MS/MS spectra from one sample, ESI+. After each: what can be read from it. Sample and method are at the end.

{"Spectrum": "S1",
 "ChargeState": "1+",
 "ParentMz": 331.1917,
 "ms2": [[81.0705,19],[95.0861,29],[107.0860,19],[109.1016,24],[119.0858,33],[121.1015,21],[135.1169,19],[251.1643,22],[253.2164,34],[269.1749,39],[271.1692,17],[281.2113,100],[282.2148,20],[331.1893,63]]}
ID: Precursor loses C2H4O2 to 271.1692. Small ions: 135.1169 C10H15+, 121.1015 C9H13+, 119.0858 C9H11+, 109.1016 C8H13+, 107.0860 C8H11+, 95.0861 C7H11+, 81.0705 C6H9+. Eluted at 616 s.

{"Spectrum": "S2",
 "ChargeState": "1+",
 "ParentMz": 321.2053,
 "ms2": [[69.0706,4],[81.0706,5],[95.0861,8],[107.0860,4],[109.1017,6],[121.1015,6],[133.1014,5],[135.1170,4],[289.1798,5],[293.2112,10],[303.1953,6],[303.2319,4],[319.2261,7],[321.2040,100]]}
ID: Precursor loses H2O to 303.1953, CO to 293.2112, CH4O to 289.1798. Small ions: 135.1170 C10H15+, 133.1014 C10H13+, 121.1015 C9H13+, 109.1017 C8H13+, 107.0860 C8H11+, 95.0861 C7H11+, 81.0706 C6H9+, 69.0706 C5H9+. Eluted at 618 s.

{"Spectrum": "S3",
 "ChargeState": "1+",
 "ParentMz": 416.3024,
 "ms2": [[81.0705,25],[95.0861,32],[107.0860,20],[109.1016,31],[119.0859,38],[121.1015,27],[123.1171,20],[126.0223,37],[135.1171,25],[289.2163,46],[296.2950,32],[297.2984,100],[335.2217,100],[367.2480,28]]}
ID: Composition C22H42NO6+; not identified further. Eluted at 616 s.
Fragment ions: 367.2480 C21H35O5+ | 335.2217 C20H31O4+ | 296.2950 C19H38NO+ | 289.2163 C19H29O2+ | 135.1171 C10H15+ | 123.1171 C9H15+ | 121.1015 C9H13+ | 119.0859 C9H11+ | 109.1016 C8H13+ | 107.0860 C8H11+ | 95.0861 C7H11+ | 81.0705 C6H9+

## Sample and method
Listed for the study as a whole: Synechococcus, environmental samples
Mass spectrometer: Q Exactive HF-X
Preparation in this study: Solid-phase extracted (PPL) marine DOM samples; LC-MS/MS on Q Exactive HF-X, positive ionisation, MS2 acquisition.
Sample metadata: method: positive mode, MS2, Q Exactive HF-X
Title: DOM Interlab-LCMS 2021 - lab 18
MassIVE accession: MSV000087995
